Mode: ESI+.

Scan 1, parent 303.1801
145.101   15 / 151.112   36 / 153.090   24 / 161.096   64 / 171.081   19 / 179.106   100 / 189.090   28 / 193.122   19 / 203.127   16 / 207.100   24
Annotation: Ion C15H27O6+, likely [M+H]+ of C15H26O6; structure open. Estimated probability 0.91. Retention 462 s.
Peak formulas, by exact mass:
145.101 C11H13+
151.112 C10H15O+
153.090 C9H13O2+
161.096 C11H13O+
189.090 C12H13O2+
193.122 C12H17O2+
203.127 C10H19O4+
207.100 C12H15O3+ loss of C3H12O3

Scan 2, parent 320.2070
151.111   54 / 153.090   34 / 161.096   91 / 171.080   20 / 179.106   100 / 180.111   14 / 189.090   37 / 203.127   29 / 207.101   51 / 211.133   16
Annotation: Composition C15H30NO6+; not identified further. Another ion of the same compound would help confirm this. Estimated probability 0.91. Retention 462 s.
Peak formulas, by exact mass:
151.111 C10H15O+
153.090 C9H13O2+
161.096 C11H13O+
171.080 C12H11O+
189.090 C12H13O2+
203.127 C10H19O4+
207.101 C12H15O3+

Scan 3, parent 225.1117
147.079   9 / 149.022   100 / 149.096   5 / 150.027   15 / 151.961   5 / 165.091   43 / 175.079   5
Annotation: Ion formula probably C12H17O4+. This spectrum alone may not be enough to confirm it. Much of the strong signal is not assigned to this ion. Retention 466 s.

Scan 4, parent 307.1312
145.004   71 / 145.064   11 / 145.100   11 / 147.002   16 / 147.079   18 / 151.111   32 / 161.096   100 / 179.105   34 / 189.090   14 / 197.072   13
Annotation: By mass alone: 151.111 C10H15O+, 145.100 C11H13+. Retention 512 s.

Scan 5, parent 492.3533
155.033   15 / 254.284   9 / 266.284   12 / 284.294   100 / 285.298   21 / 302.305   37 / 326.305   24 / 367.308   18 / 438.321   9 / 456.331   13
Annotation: Losses from the precursor: 2 H2O to 456.331. Formula candidates: C25H50NO8+ (84% of fragment height). The first would be C25H49NO8 as [M+H]+. If C25H50NO8+: fragments: 456.331 C25H46NO6+, 438.321 C25H44NO5+, 326.305 C20H40NO2+, 302.305 C18H40NO2+, 284.294 C18H38NO+, 266.284 C18H36N+, 254.284 C17H36N+, 155.033 C7H7O4+. Retention 524 s.

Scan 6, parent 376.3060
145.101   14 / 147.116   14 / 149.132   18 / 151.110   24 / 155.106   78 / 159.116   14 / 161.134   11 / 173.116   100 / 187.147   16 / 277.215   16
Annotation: Ion formula probably C20H42NO5+. Estimated probability 0.83. Retention 537 s.
Chance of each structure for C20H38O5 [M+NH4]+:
9,13-dihydroxy-12-ethoxy-10-octadecenoic acid, CCCCCC(O)C(C=CC(O)CCCCCCCC(=O)O)OCC 8%
13-ethoxy-9,12-dihydroxyoctadec-10-enoic acid, CCCCCC(OCC)C(O)C=CC(O)CCCCCCCC(=O)O 3%
none of these 89%
Peak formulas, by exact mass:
145.101 C11H13+
147.116 C11H15+
149.132 C11H17+
151.110 C10H15O+
155.106 C9H15O2+
159.116 C12H15+
173.116 C9H17O3+
187.147 C14H19+
277.215 C18H29O2+ loss of C2H13NO3

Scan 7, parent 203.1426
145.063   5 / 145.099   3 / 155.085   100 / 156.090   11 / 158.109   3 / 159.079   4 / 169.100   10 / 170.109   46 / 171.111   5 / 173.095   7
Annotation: Ion C14H19O+, likely [M+H]+ of C14H18O; structure open. Estimated probability 0.88. Retention 544 s.
Peak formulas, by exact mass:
155.085 C12H11+ loss of C2H8O
169.100 C13H13+ loss of CH6O
170.109 C13H14+•
173.095 C12H13O+ loss of C2H6

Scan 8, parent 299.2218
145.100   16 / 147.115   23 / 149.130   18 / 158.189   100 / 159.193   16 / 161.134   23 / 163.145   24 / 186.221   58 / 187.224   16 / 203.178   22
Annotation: By mass alone: 158.189 C10H24N+. Retention 559 s.

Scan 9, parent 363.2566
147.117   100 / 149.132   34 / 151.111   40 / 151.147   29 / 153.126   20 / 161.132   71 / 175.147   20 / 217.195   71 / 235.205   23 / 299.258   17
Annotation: By mass alone: 161.132 C12H17+, 151.147 C11H19+, 151.111 C10H15O+, 149.132 C11H17+, 147.117 C11H15+. Formula candidates: C19H39O4S+ (84% of fragment height). Retention 567 s.

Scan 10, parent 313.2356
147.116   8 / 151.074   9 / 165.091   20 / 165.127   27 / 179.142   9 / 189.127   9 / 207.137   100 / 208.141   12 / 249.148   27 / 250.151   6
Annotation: By mass alone: 165.127 C11H17O+. Retention 575 s.

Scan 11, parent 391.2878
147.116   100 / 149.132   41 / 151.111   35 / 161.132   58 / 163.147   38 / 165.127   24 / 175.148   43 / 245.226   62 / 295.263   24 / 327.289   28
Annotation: By mass alone: 163.147 C12H19+, 161.132 C12H17+, 149.132 C11H17+, 147.116 C11H15+. Formula candidates: C21H43O4S+ (82% of fragment height). Retention 609 s.

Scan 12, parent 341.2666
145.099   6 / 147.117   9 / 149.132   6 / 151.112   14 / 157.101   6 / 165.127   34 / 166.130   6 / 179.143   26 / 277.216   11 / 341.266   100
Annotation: By mass alone: 165.127 C11H17O+, 149.132 C11H17+. Retention 622 s.

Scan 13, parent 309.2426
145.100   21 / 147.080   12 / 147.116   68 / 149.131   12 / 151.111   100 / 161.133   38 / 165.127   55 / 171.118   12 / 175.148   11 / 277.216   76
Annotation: Tentatively the lipid FA 18:3;O methyl ester (C19H32O3, [M+H]+). Estimated probability 0.51. Retention 628 s.
Peak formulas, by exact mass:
145.100 C11H13+
147.080 C10H11O+
147.116 C11H15+
149.131 C11H17+
151.111 C10H15O+
161.133 C12H17+
165.127 C11H17O+
175.148 C13H19+
277.216 C18H29O2+ loss of CH4O

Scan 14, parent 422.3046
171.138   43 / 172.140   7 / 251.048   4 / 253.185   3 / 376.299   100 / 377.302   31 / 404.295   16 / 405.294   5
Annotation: Losses from the precursor: CH2O2 to 376.299. By mass alone: 171.138 C10H19O2+. Retention 682 s.

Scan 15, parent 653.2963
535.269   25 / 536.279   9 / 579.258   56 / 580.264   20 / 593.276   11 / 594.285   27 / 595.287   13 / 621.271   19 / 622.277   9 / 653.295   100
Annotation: Ion C37H41N4O7+, likely [M+H]+ of C37H40N4O7; structure open. Estimated probability 0.75. Retention 684 s.
Chance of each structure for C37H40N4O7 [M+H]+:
C=Cc1c2[nH]c(c1C)C=C1N=C(C(=C(O)C(=O)OC)C3=NC(=CC4=NC(=C2)C(C)=C4CC)C(C)=C3C(=O)OC)C(CCC(=O)OC)C1C 12%
none of these 88%
Peak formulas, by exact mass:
536.279 C35H38NO4+
579.258 C34H35N4O5+ loss of C3H6O2
593.276 C35H37N4O5+ loss of C2H4O2
621.271 C36H37N4O6+ loss of CH4O
653.295 C37H41N4O7+ precursor

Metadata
Organism or sample type: Synechococcus sp.
Instrument: maXis
Preparation in this study: Seawater DOM extracted on PPL cartridges, mixed with Synechococcus extract at set ratios, dried, redissolved in 200 uL 50% methanol; C18 UHPLC, water/acetonitrile 0.1% formic acid gradient, positive mode DDA on maXis.
Method: positive mode, MS2, maXis
Material: seawater DOM plus 45 ug algae extract (high algae proportion)
Extract: PPL solid phase extract in 50% methanol
Data set: DOM LCMS Interlab Ring Trial - Lab 10
Repository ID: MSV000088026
